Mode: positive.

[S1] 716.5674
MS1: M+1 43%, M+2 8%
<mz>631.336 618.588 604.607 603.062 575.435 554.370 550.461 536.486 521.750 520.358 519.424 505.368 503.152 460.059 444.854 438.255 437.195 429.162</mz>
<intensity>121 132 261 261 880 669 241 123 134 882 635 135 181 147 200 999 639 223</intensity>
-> Ion formula probably C40H78NO9+. This scan alone may not settle the call. Some main peaks are unassigned, so the spectrum may be mixed. Elutes at 2937 s. Energy setting: 35.

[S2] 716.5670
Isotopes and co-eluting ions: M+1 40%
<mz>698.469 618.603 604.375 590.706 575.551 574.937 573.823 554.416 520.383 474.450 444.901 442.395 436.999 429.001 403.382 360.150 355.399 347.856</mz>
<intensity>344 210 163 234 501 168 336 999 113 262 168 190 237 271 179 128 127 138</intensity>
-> Ion formula probably C40H78NO9+. This scan alone may not settle the call. Elutes at 2940 s. Energy setting: 35.

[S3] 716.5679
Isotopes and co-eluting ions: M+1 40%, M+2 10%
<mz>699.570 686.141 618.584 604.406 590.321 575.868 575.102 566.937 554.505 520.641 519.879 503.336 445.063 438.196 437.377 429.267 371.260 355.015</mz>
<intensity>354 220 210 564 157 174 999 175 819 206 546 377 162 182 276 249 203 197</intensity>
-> Ion formula probably C40H78NO9+. This scan alone may not settle the call. Some main peaks are unassigned, so the spectrum may be mixed. Elutes at 2939 s. Energy setting: 35.

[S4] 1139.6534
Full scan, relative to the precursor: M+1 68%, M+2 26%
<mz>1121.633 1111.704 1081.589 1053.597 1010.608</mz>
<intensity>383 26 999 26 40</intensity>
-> Tentatively Aureobasidin A, CCC(C)C1NC(=O)C2CCCN2C(=O)C(Cc2ccccc2)N(C)C(=O)C(Cc2ccccc2)NC(=O)C(C(C)C)N(C)C(=O)C(C(C)CC)OC(=O)C(C(C)(C)O)N(C)C(=O)C(CC(C)C)NC(=O)C(C(C)C)N(C)C1=O or a related isomer (C60H92N8O11, [M+K]+). This ion alone may not settle the call. Elutes at 2941 s. Energy setting: 35.
Annotated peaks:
  1121.633 = C60H90KN8O10+ (H2O lost)

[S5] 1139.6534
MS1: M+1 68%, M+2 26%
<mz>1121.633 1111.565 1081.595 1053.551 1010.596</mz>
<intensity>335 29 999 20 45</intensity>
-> Likely Aureobasidin A, CCC(C)C1NC(=O)C2CCCN2C(=O)C(Cc2ccccc2)N(C)C(=O)C(Cc2ccccc2)NC(=O)C(C(C)C)N(C)C(=O)C(C(C)CC)OC(=O)C(C(C)(C)O)N(C)C(=O)C(CC(C)C)NC(=O)C(C(C)C)N(C)C1=O or a close isomer (C60H92N8O11, [M+K]+). This ion alone may not settle the call. Elutes at 2956 s. Energy setting: 35.
Annotated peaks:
  1121.633 = C60H90KN8O10+ (H2O lost)
  1081.595 = C58H86KN6O11+ (C2H6N2 lost)

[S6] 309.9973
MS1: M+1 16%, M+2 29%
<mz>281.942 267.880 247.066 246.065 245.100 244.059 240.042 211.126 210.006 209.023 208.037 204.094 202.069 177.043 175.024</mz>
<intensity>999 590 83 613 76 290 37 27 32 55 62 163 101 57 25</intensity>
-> Reads as inorganic or metal-containing ion. This scan alone may not settle the call. Elutes at 3308 s. Energy setting: 35.

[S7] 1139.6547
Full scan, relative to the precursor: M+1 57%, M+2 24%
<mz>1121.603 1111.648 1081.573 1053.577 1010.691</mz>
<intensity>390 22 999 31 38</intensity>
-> Likely Aureobasidin A, CCC(C)C1NC(=O)C2CCCN2C(=O)C(Cc2ccccc2)N(C)C(=O)C(Cc2ccccc2)NC(=O)C(C(C)C)N(C)C(=O)C(C(C)CC)OC(=O)C(C(C)(C)O)N(C)C(=O)C(CC(C)C)NC(=O)C(C(C)C)N(C)C1=O or a close isomer (C60H92N8O11, [M+K]+). This ion alone may not settle the call. Elutes at 2949 s. Energy setting: 35.
Annotated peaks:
  1081.573 = C56H82KN8O11+ (C4H10 lost)

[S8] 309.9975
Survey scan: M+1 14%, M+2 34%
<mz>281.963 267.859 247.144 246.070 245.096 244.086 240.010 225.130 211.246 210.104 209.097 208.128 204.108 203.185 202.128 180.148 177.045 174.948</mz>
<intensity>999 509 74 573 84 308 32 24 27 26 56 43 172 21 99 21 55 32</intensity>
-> Reads as inorganic or metal-containing ion. This scan alone may not settle the call. Elutes at 3306 s. Energy setting: 35.

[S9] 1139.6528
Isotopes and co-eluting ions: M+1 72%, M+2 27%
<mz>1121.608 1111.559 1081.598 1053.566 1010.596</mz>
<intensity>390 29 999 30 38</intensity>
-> Likely Aureobasidin A, CCC(C)C1NC(=O)C2CCCN2C(=O)C(Cc2ccccc2)N(C)C(=O)C(Cc2ccccc2)NC(=O)C(C(C)C)N(C)C(=O)C(C(C)CC)OC(=O)C(C(C)(C)O)N(C)C(=O)C(CC(C)C)NC(=O)C(C(C)C)N(C)C1=O or a close isomer (C60H92N8O11, [M+K]+). This ion alone may not settle the call. Elutes at 2954 s. Energy setting: 35.
Annotated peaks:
  1081.598 = C58H86KN6O11+ (C2H6N2 lost)

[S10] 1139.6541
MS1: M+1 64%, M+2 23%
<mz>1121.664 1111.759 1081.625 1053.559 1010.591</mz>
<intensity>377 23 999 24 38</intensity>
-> Ion formula probably C60H92KN8O11+. This ion alone may not settle the call. Elutes at 2969 s. Energy setting: 35.

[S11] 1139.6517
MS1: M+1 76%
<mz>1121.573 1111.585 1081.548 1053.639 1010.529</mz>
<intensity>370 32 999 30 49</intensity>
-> Ion formula probably C60H92KN8O11+. This ion alone may not settle the call. Some main peaks are unassigned, so the spectrum may be mixed. Elutes at 2953 s. Energy setting: 35.

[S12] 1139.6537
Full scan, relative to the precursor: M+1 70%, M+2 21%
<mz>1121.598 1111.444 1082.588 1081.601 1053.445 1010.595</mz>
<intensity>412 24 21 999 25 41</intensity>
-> Likely Aureobasidin A, CCC(C)C1NC(=O)C2CCCN2C(=O)C(Cc2ccccc2)N(C)C(=O)C(Cc2ccccc2)NC(=O)C(C(C)C)N(C)C(=O)C(C(C)CC)OC(=O)C(C(C)(C)O)N(C)C(=O)C(CC(C)C)NC(=O)C(C(C)C)N(C)C1=O or a close isomer (C60H92N8O11, [M+K]+). This ion alone may not settle the call. Elutes at 2964 s. Energy setting: 35.

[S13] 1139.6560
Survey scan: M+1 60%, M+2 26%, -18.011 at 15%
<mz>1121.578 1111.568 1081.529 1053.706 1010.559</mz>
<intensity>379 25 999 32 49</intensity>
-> Ion formula probably C60H92KN8O11+. This ion alone may not settle the call. Some main peaks are unassigned, so the spectrum may be mixed. Elutes at 2951 s. Energy setting: 35.

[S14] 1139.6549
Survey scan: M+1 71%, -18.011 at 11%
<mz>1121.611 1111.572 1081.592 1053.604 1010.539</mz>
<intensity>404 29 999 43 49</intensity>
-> Likely Aureobasidin A, CCC(C)C1NC(=O)C2CCCN2C(=O)C(Cc2ccccc2)N(C)C(=O)C(Cc2ccccc2)NC(=O)C(C(C)C)N(C)C(=O)C(C(C)CC)OC(=O)C(C(C)(C)O)N(C)C(=O)C(CC(C)C)NC(=O)C(C(C)C)N(C)C1=O or a close isomer (C60H92N8O11, [M+K]+). This ion alone may not settle the call. Elutes at 2958 s. Energy setting: 35.
Annotated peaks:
  1081.592 = C58H86KN6O11+ (C2H6N2 lost)

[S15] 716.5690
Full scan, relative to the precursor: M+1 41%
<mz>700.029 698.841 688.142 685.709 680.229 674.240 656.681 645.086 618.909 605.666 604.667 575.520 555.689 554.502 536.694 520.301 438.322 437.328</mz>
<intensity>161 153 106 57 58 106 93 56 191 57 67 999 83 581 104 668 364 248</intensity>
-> Ion formula probably C40H78NO9+. This scan alone may not settle the call. Elutes at 2931 s. Energy setting: 35.
Annotated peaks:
  575.520 = C34H71O6+

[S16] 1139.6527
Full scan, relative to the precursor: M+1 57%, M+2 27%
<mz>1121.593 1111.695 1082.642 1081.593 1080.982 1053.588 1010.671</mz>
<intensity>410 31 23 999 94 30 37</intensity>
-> Tentatively Aureobasidin A, CCC(C)C1NC(=O)C2CCCN2C(=O)C(Cc2ccccc2)N(C)C(=O)C(Cc2ccccc2)NC(=O)C(C(C)C)N(C)C(=O)C(C(C)CC)OC(=O)C(C(C)(C)O)N(C)C(=O)C(CC(C)C)NC(=O)C(C(C)C)N(C)C1=O or a related isomer (C60H92N8O11, [M+K]+). This ion alone may not settle the call. Elutes at 2943 s. Energy setting: 35.
Annotated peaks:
  1081.593 = C58H86KN6O11+ (C2H6N2 lost)

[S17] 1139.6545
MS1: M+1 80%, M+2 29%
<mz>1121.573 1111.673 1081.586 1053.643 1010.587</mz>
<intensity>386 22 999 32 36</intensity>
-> Tentatively Aureobasidin A, CCC(C)C1NC(=O)C2CCCN2C(=O)C(Cc2ccccc2)N(C)C(=O)C(Cc2ccccc2)NC(=O)C(C(C)C)N(C)C(=O)C(C(C)CC)OC(=O)C(C(C)(C)O)N(C)C(=O)C(CC(C)C)NC(=O)C(C(C)C)N(C)C1=O or a related isomer (C60H92N8O11, [M+K]+). This ion alone may not settle the call. Elutes at 2934 s. Energy setting: 35.

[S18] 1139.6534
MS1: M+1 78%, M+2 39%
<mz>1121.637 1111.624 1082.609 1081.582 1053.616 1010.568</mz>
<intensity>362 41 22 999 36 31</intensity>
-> Likely Aureobasidin A, CCC(C)C1NC(=O)C2CCCN2C(=O)C(Cc2ccccc2)N(C)C(=O)C(Cc2ccccc2)NC(=O)C(C(C)C)N(C)C(=O)C(C(C)CC)OC(=O)C(C(C)(C)O)N(C)C(=O)C(CC(C)C)NC(=O)C(C(C)C)N(C)C1=O or a close isomer (C60H92N8O11, [M+K]+). This ion alone may not settle the call. Elutes at 2961 s. Energy setting: 35.
Annotated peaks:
  1121.637 = C60H90KN8O10+ (H2O lost)
  1111.624 = C58H88KN8O11+ (C2H4 lost)
  1081.582 = C56H82KN8O11+ (C4H10 lost)

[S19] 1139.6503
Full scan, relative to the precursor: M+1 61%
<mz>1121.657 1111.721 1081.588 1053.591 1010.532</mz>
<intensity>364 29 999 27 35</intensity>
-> Tentatively Aureobasidin A, CCC(C)C1NC(=O)C2CCCN2C(=O)C(Cc2ccccc2)N(C)C(=O)C(Cc2ccccc2)NC(=O)C(C(C)C)N(C)C(=O)C(C(C)CC)OC(=O)C(C(C)(C)O)N(C)C(=O)C(CC(C)C)NC(=O)C(C(C)C)N(C)C1=O or a related isomer (C60H92N8O11, [M+K]+). This ion alone may not settle the call. Elutes at 2947 s. Energy setting: 35.

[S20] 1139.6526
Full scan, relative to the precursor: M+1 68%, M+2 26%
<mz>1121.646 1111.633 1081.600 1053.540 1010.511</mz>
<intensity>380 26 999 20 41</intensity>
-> Likely Aureobasidin A, CCC(C)C1NC(=O)C2CCCN2C(=O)C(Cc2ccccc2)N(C)C(=O)C(Cc2ccccc2)NC(=O)C(C(C)C)N(C)C(=O)C(C(C)CC)OC(=O)C(C(C)(C)O)N(C)C(=O)C(CC(C)C)NC(=O)C(C(C)C)N(C)C1=O or a close isomer (C60H92N8O11, [M+K]+). This ion alone may not settle the call. Elutes at 2963 s. Energy setting: 35.
Annotated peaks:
  1121.646 = C60H90KN8O10+ (H2O lost)

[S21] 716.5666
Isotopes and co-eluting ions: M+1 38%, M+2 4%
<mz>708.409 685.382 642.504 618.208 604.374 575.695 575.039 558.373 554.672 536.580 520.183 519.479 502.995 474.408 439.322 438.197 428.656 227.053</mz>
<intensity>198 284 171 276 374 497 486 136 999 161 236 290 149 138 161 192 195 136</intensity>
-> Ion formula probably C40H78NO9+. This scan alone may not settle the call. Some main peaks are unassigned, so the spectrum may be mixed. Elutes at 2944 s. Energy setting: 35.

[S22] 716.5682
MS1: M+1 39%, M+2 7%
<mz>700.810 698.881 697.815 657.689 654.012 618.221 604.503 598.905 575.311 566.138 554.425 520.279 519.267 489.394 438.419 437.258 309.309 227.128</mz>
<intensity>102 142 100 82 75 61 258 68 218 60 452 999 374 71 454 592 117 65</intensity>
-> Ion formula probably C40H78NO9+. This scan alone may not settle the call. Some main peaks are unassigned, so the spectrum may be mixed. Elutes at 2935 s. Energy setting: 35.

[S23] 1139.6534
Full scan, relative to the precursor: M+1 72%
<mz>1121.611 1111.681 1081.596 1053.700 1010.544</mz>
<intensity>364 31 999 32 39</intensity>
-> Tentatively Aureobasidin A, CCC(C)C1NC(=O)C2CCCN2C(=O)C(Cc2ccccc2)N(C)C(=O)C(Cc2ccccc2)NC(=O)C(C(C)C)N(C)C(=O)C(C(C)CC)OC(=O)C(C(C)(C)O)N(C)C(=O)C(CC(C)C)NC(=O)C(C(C)C)N(C)C1=O or a related isomer (C60H92N8O11, [M+K]+). This ion alone may not settle the call. Elutes at 2937 s. Energy setting: 35.
Annotated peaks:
  1081.596 = C58H86KN6O11+ (C2H6N2 lost)

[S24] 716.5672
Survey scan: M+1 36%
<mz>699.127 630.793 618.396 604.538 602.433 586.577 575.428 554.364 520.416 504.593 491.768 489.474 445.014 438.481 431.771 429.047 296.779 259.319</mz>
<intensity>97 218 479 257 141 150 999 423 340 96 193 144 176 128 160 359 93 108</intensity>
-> Ion formula probably C40H78NO9+. This scan alone may not settle the call. Some main peaks are unassigned, so the spectrum may be mixed. Elutes at 2942 s. Energy setting: 35.

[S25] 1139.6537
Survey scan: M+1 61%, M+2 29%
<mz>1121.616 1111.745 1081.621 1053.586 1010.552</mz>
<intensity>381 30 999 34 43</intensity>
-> Ion formula probably C60H92KN8O11+. This ion alone may not settle the call. Elutes at 2959 s. Energy setting: 35.

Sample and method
Species named by the depositors: Brassica oleracea var. capitata
Instrument: LTQ-FT (Thermo Fisher Scientific)
Sample metadata: cultivar: Kanroku; tissue: leaf; organism: Brassica oleracea var. capitata
Study: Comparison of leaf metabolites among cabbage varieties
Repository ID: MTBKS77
